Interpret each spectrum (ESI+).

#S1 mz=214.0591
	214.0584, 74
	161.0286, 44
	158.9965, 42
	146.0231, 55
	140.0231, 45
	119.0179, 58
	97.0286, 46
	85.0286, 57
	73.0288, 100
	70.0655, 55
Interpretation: Best ion formula, uncertain: C6H13KN3O3+. This ion alone may not settle the call. tR 0.3 min.

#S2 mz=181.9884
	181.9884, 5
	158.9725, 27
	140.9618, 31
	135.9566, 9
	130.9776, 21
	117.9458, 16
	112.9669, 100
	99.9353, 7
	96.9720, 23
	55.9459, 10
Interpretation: Reads as inorganic or metal-containing ion. tR 0.2 min.

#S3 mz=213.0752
	213.0751, 44 (C6H14KN4O2+ precursor)
	196.0486, 79 (C6H11KN3O2+)
	183.0502, 33
	156.0772, 59 (C6H10N3O2+)
	153.0400, 36
	143.0193, 45
	138.0344, 29
	110.0714, 100 (C5H8N3+)
	85.0286, 56 (C4H5O2+)
	73.0288, 65 (C3H5O2+)
Interpretation: Tentatively Arginine, NC(N)=NCCCC(N)C(=O)O (C6H14N4O2, [M+K]+). This ion alone may not settle the call. tR 0.2 min.

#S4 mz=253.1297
	253.1307, 7 (C11H17N4O3+ precursor)
	235.1193, 55 (C11H15N4O2+)
	235.0711, 3
	156.0770, 15 (C6H10N3O2+)
	138.0665, 3
	116.0707, 11 (C5H10NO2+)
	110.0714, 100 (C5H8N3+)
	70.0655, 5 (C4H8N+)
Interpretation: [M+H]+ of C11H16N4O3; a weak lead is Histidylproline, NC(Cc1c[nH]cn1)C(=O)N1CCCC1C(=O)O or something close to it. Likely class: Carboxylic acids and derivatives. tR 0.3 min.
Possible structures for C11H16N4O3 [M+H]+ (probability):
  54% Histidylproline, NC(Cc1c[nH]cn1)C(=O)N1CCCC1C(=O)O
  3% Pro-His, O=C(O)C(Cc1cnc[nH]1)NC(=O)C1CCCN1
  43% something else

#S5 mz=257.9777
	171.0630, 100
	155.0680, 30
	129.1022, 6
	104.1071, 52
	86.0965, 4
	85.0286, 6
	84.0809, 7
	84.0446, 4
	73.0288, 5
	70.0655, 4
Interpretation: Reads as inorganic or metal-containing ion. This scan alone may not settle the call. tR 0.2 min.

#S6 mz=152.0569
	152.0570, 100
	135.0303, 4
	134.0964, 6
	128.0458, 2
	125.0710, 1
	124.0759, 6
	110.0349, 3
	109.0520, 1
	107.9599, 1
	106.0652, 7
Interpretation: Composition C5H6N5O+; not identified further. tR 0.4 min.

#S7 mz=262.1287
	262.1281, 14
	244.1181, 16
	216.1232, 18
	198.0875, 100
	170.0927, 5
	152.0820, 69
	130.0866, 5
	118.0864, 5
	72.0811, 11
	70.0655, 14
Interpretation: Best ion formula, uncertain: C11H20NO6+. tR 0.3 min.

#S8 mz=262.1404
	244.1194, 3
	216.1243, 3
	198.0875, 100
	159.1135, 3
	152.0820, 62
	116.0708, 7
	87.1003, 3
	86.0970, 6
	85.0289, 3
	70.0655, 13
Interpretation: Small ions: 116.0708 C5H10NO2+, 70.0655 C4H8N+. Candidate ion formulas, none certain: C10H20N3O5+ (score 0.13, explains 76%). tR 0.3 min.

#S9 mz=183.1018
	183.1014, 16 (C10H15O3+ precursor)
	165.0909, 19 (C10H13O2+)
	159.9699, 17
	141.9588, 21
	131.9745, 19
	125.0598, 23 (C7H9O2+)
	123.0806, 44
	123.0441, 58 (C7H7O2+)
	113.9639, 100
	95.0492, 37 (C6H7O+)
Interpretation: Ion C10H15O3+, likely [M+H]+ of C10H14O3; structure open. tR 0.1 min.

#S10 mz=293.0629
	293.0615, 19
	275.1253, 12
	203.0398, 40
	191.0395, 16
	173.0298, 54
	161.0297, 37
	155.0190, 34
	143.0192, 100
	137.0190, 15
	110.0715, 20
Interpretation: Small ions: 110.0715 C5H8N3+. Candidate ion formulas, none certain: C7H18O10P+ (score 0.14, explains 46%). tR 0.3 min.

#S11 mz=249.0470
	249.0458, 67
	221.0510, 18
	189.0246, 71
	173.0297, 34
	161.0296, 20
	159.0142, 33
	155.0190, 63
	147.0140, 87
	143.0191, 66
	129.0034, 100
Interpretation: Neutral losses: CO to 221.0510. tR 0.2 min.

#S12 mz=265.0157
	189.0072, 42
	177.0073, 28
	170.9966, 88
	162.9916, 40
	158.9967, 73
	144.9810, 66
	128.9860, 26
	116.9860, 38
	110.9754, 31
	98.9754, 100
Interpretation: Probably not a sample metabolite as such: calcium adduct ion, CaC12H10O3Na+. tR 0.2 min.

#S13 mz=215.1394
	215.1394, 27 (C10H19N2O3+ precursor)
	169.1336, 3
	154.0867, 3
	151.0751, 3
	137.0599, 2
	116.0708, 59 (C5H10NO2+)
	109.0647, 4
	95.0492, 3
	72.0812, 32 (C4H10N+)
	70.0655, 100 (C4H8N+)
Interpretation: Ion C10H19N2O3+, likely [M+H]+ of C10H18N2O3; structure open. Likely class: Carboxylic acids and derivatives. tR 0.4 min.
Possible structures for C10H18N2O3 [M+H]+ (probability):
  11% H-Pro-Val-OH, CC(C)C(NC(=O)C1CCCN1)C(=O)O
  89% something else

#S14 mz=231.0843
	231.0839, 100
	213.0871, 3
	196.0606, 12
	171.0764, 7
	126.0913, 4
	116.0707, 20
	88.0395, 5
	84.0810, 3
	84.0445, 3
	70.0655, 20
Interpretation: Small ions: 171.0764 C7H11N2O3+, 126.0913 C7H12NO+, 88.0395 C3H6NO2+, 84.0810 C5H10N+, 84.0445 C4H6NO+, 70.0655 C4H8N+. tR 0.2 min.

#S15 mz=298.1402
	298.1402, 100 (C13H20N3O5+ precursor)
	252.1348, 13 (C12H18N3O3+)
	224.0917, 35 (C11H14NO4+)
	206.0813, 17 (C11H12NO3+)
	166.0721, 18 (C5H12NO5+)
	156.0775, 6 (C6H10N3O2+)
	152.0571, 13
	112.0872, 11 (C5H10N3+)
	110.0715, 9 (C5H8N3+)
	70.0656, 13 (C4H8N+)
Interpretation: Best ion formula, uncertain: C13H20N3O5+. tR 0.4 min.
Possible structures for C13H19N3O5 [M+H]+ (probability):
  16% O=C(O)CCCCCC(=O)NC(Cc1cnc[nH]1)C(=O)O (in silico)
  84% something else

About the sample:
Organism: Homo sapiens
Mass spectrometer: Q Exactive
Run details: material: skin swab
Title: Pharm vs Control Skin study
Tags: Skin, Metabolomics, Drugs
